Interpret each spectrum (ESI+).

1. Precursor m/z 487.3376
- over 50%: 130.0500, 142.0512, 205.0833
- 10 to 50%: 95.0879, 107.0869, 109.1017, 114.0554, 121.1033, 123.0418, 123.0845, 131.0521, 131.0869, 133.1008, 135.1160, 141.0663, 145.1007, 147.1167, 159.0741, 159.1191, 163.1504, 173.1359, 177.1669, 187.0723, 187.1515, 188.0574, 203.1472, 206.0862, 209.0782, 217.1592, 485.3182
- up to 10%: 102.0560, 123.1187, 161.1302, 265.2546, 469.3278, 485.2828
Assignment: C25H47N2O7+; most likely C25H46N2O7 as [M+H]+. No structure assigned. Likely class: Carboxylic acids and derivatives. Eluted at 5.9 min.
Peak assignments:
  469.3278 = C25H45N2O6+ loss of H2O
  265.2546 = C18H33O+
  217.1592 = C15H21O+
  209.0782 = C6H13N2O6+
  205.0833 = C7H13N2O5+
  188.0574 = C7H10NO5+
  187.0723 = C7H11N2O4+
  163.1504 = C12H19+
  161.1302 = C7H17N2O2+
  159.1191 = C12H15+
  147.1167 = C11H15+
  145.1007 = C11H13+
  142.0512 = C6H8NO3+
  141.0663 = C6H9N2O2+
  135.1160 = C10H15+
  133.1008 = C10H13+
  131.0869 = C10H11+
  130.0500 = C5H8NO3+
  123.1187 = C9H15+
  121.1033 = C9H13+
  114.0554 = C5H8NO2+
  109.1017 = C8H13+
  107.0869 = C8H11+
  102.0560 = C4H8NO2+
Structure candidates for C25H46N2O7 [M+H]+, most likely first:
  CCCCCCC(O)CCCCCCCCCCC(=O)NC(CCC(=O)NCC(=O)O)C(=O)O (in silico) 0.17
  not listed 0.83

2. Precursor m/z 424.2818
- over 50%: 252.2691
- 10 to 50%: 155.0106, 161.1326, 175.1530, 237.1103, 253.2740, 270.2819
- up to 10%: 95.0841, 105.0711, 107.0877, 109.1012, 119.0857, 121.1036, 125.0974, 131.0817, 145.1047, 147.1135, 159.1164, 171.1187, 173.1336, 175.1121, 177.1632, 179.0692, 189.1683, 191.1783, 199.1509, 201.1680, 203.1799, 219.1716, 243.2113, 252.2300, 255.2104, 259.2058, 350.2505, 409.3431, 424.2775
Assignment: Best ion formula, uncertain: C20H43NO6P+. This scan alone may not settle the call. Eluted at 6.2 min.
Peak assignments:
  350.2505 = C17H37NO4P+ loss of C3H6O2
  270.2819 = C17H36NO+
  259.2058 = C18H27O+
  255.2104 = C19H27+
  252.2691 = C17H34N+
  243.2113 = C18H27+
  203.1799 = C15H23+
  199.1509 = C15H19+
  177.1632 = C13H21+
  175.1121 = C12H15O+
  173.1336 = C13H17+
  171.1187 = C13H15+
  161.1326 = C12H17+
  159.1164 = C12H15+
  155.0106 = C3H8O5P+
  125.0974 = C8H13O+
  121.1036 = C9H13+
  119.0857 = C9H11+
  109.1012 = C8H13+
  107.0877 = C8H11+
  105.0711 = C8H9+

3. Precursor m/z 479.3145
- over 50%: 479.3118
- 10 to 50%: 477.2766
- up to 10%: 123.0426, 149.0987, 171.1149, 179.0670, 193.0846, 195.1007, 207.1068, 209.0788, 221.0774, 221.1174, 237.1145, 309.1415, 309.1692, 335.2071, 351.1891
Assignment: The ion is C29H44NaO4+. Another ion of the same compound would help confirm this. Eluted at 6.3 min.
Peak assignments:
  479.3118 = precursor
  209.0788 = C9H14NaO4+
  193.0846 = C9H14NaO3+
  149.0987 = C10H13O+

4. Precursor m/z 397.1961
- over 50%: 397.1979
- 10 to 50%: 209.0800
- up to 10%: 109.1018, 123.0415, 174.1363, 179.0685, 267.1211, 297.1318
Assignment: Best ion formula, uncertain: C22H30NaO5+. This scan alone may not settle the call. Eluted at 6.4 min.
Peak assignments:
  397.1979 = precursor
  267.1211 = C12H20NaO5+
  179.0685 = C8H12NaO3+
  109.1018 = C8H13+

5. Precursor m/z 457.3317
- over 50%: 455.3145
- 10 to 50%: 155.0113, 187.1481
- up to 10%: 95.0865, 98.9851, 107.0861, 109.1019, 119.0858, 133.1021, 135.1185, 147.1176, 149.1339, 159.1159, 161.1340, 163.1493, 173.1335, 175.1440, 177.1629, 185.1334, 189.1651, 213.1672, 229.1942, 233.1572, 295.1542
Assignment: The ion is C29H45O4+. This scan alone may not settle the call. Eluted at 6.6 min.

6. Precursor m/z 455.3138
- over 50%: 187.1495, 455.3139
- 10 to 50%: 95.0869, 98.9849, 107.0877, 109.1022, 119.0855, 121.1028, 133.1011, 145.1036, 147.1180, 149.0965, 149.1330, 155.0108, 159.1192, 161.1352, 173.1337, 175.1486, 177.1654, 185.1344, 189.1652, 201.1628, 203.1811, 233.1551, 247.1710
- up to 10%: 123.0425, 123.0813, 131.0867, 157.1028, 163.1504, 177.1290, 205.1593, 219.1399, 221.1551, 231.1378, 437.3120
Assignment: Best ion formula, uncertain: C27H44NaO4+. This scan alone may not settle the call. Eluted at 6.6 min.
Peak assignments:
  455.3139 = precursor
  221.1551 = C14H21O2+
  219.1399 = C14H19O2+
  203.1811 = C15H23+
  189.1652 = C14H21+
  187.1495 = C14H19+
  185.1344 = C14H17+
  177.1654 = C13H21+
  177.1290 = C12H17O+
  173.1337 = C13H17+
  163.1504 = C12H19+
  161.1352 = C12H17+
  159.1192 = C12H15+
  157.1028 = C12H13+
  149.1330 = C11H17+
  149.0965 = C10H13O+
  147.1180 = C11H15+
  145.1036 = C11H13+
  131.0867 = C10H11+
  123.0813 = C8H11O+
  121.1028 = C9H13+
  109.1022 = C8H13+
  107.0877 = C8H11+
  95.0869 = C7H11+
Structure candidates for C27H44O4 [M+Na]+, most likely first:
  Calcitetrol, C=C1C(=CC=C2CCCC3(C)C2CCC3C(C)CCC(O)C(C)(C)O)CC(O)CC1O 0.14
  not listed 0.86

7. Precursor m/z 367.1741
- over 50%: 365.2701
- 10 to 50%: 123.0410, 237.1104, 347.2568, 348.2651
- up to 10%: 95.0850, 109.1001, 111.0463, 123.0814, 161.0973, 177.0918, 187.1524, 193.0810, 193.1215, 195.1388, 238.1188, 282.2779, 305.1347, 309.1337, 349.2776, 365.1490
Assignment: Best ion formula, uncertain: C17H28NaO7+. The call may need more than this one scan. Some main peaks are unassigned, so the spectrum may be mixed. Eluted at 6.7 min.

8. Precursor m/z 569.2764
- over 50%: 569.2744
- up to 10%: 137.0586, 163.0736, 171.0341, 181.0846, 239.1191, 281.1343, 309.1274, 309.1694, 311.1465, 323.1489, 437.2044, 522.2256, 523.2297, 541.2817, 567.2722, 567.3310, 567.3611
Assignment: Best ion formula, uncertain: C33H37N4O5+. This scan alone may not settle the call. Eluted at 6.7 min.
Peak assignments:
  569.2744 = precursor
  541.2817 = C32H37N4O4+ loss of CO
  523.2297 = C32H31N2O5+ loss of CH6N2
  311.1465 = C23H19O+
  309.1694 = C17H25O5+
  281.1343 = C22H17+
  239.1191 = C15H15N2O+
  181.0846 = C5H13N2O5+
  163.0736 = C5H11N2O4+
Structure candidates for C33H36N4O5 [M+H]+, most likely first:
  C=CC1C2=Cc3[nH]c(c(CCC(=O)O)c3C)C=c3[nH]c(c(C)c3CCC(=O)O)=Cc3[nH]c(c(=CO)c3C)=CC(=C1C)N2 0.18
  CCC1(C)C(=O)c2cc3[nH]c(cc4nc(c5c6[nH]c(cc1n2)c(C)c6C(=O)C5)C(CCC(=O)OC)C4C)c(C)c3CO 0.03
  not listed 0.79

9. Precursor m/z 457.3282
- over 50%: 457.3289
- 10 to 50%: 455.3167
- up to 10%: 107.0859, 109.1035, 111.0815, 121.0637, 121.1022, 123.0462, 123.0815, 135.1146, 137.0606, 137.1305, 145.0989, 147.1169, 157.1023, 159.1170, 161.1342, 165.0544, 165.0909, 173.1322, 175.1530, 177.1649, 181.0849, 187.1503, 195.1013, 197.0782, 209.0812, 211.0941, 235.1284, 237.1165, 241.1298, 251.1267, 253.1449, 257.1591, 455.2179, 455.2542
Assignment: Best ion formula, uncertain: C27H46NaO4+. This scan alone may not settle the call. Eluted at 6.9 min.
Peak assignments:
  457.3289 = precursor
  211.0941 = C9H16NaO4+
  197.0782 = C8H14NaO4+
  187.1503 = C14H19+
  181.0849 = C8H14NaO3+
  177.1649 = C13H21+
  161.1342 = C12H17+
  157.1023 = C12H13+
  137.0606 = C8H9O2+
  123.0815 = C8H11O+
  121.1022 = C9H13+
  121.0637 = C6H10NaO+
  111.0815 = C7H11O+
  109.1035 = C8H13+
  107.0859 = C8H11+

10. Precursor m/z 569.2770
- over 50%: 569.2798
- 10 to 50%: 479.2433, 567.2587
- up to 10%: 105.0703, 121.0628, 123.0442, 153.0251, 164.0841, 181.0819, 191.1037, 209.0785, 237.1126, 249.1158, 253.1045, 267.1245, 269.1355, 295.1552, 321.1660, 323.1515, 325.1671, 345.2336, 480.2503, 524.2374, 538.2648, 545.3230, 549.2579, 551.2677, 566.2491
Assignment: Best ion formula, uncertain: C33H37N4O5+. This scan alone may not settle the call. Eluted at 7.1 min.
Peak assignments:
  569.2798 = precursor
  551.2677 = C33H35N4O4+ loss of H2O
  480.2503 = C27H34N3O5+ loss of C6H3N
  325.1671 = C18H21N4O2+
  323.1515 = C18H19N4O2+
  321.1660 = C25H21+
  269.1355 = C21H17+
  253.1045 = C20H13+
  191.1037 = C7H15N2O4+
  181.0819 = C5H13N2O5+
  121.0628 = C3H9N2O3+
  105.0703 = C8H9+

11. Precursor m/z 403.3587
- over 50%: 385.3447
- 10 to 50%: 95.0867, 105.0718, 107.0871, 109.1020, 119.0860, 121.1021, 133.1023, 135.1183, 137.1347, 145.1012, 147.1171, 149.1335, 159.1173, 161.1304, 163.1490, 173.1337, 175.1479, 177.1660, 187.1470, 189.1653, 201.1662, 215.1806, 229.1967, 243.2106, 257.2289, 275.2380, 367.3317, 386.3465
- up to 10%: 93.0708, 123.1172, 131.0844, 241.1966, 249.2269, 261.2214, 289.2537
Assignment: The ion is C27H47O2+. Likely class: Steroids and steroid derivatives. Eluted at 7.2 min.
Peak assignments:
  289.2537 = C20H33O+
  275.2380 = C19H31O+
  261.2214 = C18H29O+
  257.2289 = C19H29+
  243.2106 = C18H27+
  229.1967 = C17H25+
  215.1806 = C16H23+
  201.1662 = C15H21+
  189.1653 = C14H21+
  177.1660 = C13H21+
  175.1479 = C13H19+
  173.1337 = C13H17+
  163.1490 = C12H19+
  159.1173 = C12H15+
  149.1335 = C11H17+
  147.1171 = C11H15+
  145.1012 = C11H13+
  137.1347 = C10H17+
  135.1183 = C10H15+
  133.1023 = C10H13+
  123.1172 = C9H15+
  121.1021 = C9H13+
  119.0860 = C9H11+
  109.1020 = C8H13+
  107.0871 = C8H11+
  105.0718 = C8H9+
  95.0867 = C7H11+
  93.0708 = C7H9+
Structure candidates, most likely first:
  CC(CO)CCCC(C)C1CCC2C3CCC4CC(O)CCC4(C)C3CC(O)C12C as [M+H-H2O]+ (in silico) 0.06
  26-hydroxycholesterol, CC(CO)CCCC(C)C1CCC2C3CC=C4CC(O)CCC4(C)C3CCC12C as [M+H]+ 0.04
  CC(CO)CCCC(C)C1CCC2C3CC(O)C4CC(O)CCC4(C)C3CCC12C as [M+H-H2O]+ 0.04
  not listed 0.86

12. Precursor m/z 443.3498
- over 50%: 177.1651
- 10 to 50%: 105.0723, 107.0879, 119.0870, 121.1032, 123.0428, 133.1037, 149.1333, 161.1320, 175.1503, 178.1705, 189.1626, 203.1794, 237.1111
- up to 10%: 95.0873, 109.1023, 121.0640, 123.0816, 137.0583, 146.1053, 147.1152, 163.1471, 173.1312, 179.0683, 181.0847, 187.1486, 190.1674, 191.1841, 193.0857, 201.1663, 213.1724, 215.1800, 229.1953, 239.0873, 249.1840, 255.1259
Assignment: C29H47O3+; most likely C29H46O3 as [M+H]+. No structure assigned. Likely class: Prenol lipids. Eluted at 7.3 min.
Peak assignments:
  249.1840 = C16H25O2+
  229.1953 = C17H25+
  215.1800 = C16H23+
  203.1794 = C15H23+
  201.1663 = C15H21+
  193.0857 = C11H13O3+
  187.1486 = C14H19+
  177.1651 = C13H21+
  175.1503 = C13H19+
  161.1320 = C12H17+
  149.1333 = C11H17+
  133.1037 = C10H13+
  123.0816 = C8H11O+
  121.1032 = C9H13+
  121.0640 = C8H9O+
  119.0870 = C9H11+
  109.1023 = C8H13+
  107.0879 = C8H11+
  95.0873 = C7H11+

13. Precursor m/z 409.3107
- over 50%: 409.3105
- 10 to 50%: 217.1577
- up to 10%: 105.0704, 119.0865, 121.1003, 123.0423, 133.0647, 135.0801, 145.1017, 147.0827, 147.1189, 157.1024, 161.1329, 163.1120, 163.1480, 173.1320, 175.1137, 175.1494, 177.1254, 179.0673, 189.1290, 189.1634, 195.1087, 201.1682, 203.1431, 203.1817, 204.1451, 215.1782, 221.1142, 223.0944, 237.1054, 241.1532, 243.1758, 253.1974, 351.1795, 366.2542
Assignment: Best ion formula, uncertain: C28H41O2+. This scan alone may not settle the call. Eluted at 7.7 min.
Peak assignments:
  409.3105 = precursor
  253.1974 = C19H25+
  243.1758 = C17H23O+
  217.1577 = C15H21O+
  203.1817 = C15H23+
  203.1431 = C14H19O+
  189.1634 = C14H21+
  189.1290 = C13H17O+
  175.1494 = C13H19+
  175.1137 = C12H15O+
  173.1320 = C13H17+
  163.1480 = C12H19+
  163.1120 = C11H15O+
  161.1329 = C12H17+
  157.1024 = C12H13+
  147.1189 = C11H15+
  147.0827 = C10H11O+
  145.1017 = C11H13+
  135.0801 = C9H11O+
  133.0647 = C9H9O+
  121.1003 = C9H13+
  119.0865 = C9H11+
  105.0704 = C8H9+
Structure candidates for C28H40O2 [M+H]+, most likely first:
  CC1CC(=O)CC2(C)C1CCC1(C)C2CC=C2C3=C(CCC(C)(C)C3=O)CCC21C 0.16
  ganodesterone, CC(C)C(C)C=CC(C)C1CCC2C3=CC(=O)C4=CC(=O)CCC4(C)C3CCC21C 0.05
  CC1(C)CC(=O)C2=C(C1)C1=CCC3C(C)(CCC4C(C)(C)C(=O)CCC43C)C1CC2 0.05
  not listed 0.74

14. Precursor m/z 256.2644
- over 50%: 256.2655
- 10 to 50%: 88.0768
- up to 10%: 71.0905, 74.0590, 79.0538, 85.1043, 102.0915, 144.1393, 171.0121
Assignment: [M+H]+ of C16H33NO; probably Palmitamide, CCCCCCCCCCCCCCCC(N)=O or a near isomer. Likely class: Fatty Acyls. Eluted at 7.7 min.
Peak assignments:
  256.2655 = precursor
  144.1393 = C8H18NO+
  102.0915 = C5H12NO+
  88.0768 = C4H10NO+
  79.0538 = C6H7+
  74.0590 = C3H8NO+
Structure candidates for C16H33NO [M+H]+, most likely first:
  Palmitamide, CCCCCCCCCCCCCCCC(N)=O 0.73
  not listed 0.27

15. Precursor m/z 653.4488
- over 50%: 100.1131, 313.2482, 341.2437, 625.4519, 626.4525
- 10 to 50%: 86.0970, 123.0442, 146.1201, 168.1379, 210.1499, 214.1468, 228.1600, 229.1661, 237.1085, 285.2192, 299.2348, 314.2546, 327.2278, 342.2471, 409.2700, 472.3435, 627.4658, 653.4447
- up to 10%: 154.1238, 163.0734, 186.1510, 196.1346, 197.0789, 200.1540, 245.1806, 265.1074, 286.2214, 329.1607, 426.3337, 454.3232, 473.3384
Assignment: [M+H]+ of C34H60N4O8; a weak lead is Sporidesmolide II, CCC(C)C1N=C(O)C(C(C)C)OC(=O)C(CC(C)C)N(C)C(=O)C(C(C)C)N=C(O)C(C(C)C)OC(=O)C(CC(C)C)N=C1O or something close to it. Likely class: Peptidomimetics. Eluted at 7.7 min.
Peak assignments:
  653.4447 = precursor
  625.4519 = C33H61N4O7+ loss of CO
  454.3232 = C25H44NO6+
  426.3337 = C23H44N3O4+
  313.2482 = C17H33N2O3+
  299.2348 = C16H31N2O3+
  285.2192 = C15H29N2O3+
  228.1600 = C12H22NO3+
  214.1468 = C11H20NO3+
  210.1499 = C12H20NO2+
  197.0789 = C5H13N2O6+
  196.1346 = C11H18NO2+
  186.1510 = C10H20NO2+
  163.0734 = C5H11N2O4+
  154.1238 = C9H16NO+
  146.1201 = C7H16NO2+
  100.1131 = C6H14N+
  86.0970 = C5H12N+
Structure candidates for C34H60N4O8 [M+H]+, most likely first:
  Sporidesmolide II, CCC(C)C1N=C(O)C(C(C)C)OC(=O)C(CC(C)C)N(C)C(=O)C(C(C)C)N=C(O)C(C(C)C)OC(=O)C(CC(C)C)N=C1O 0.41
  CC(C)CC1NC(=O)C(C(C)C)NC(=O)C(C(C)C)OC(=O)C(CC(C)C)N(C)C(=O)C(C(C)C)NC(=O)C(CC(C)C)OC1=O 0.10
  not listed 0.49

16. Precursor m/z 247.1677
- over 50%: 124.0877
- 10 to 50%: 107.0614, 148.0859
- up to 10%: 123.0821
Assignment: Best ion formula, uncertain: C12H19N6+. Eluted at 8.4 min.
Peak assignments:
  124.0877 = C6H10N3+
  107.0614 = C6H7N2+

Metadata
Species: Ceratotherium simum simum
Instrument: maXis
Study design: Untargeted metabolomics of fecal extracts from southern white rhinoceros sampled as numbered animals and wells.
Sample metadata: material: feces; method: C18 RP-UHPLC, positive mode, Bruker maXis Impact; extract: methanol
Data set: SD Zoo - TheWilds - Maxis
Keywords: Rhino, fecal
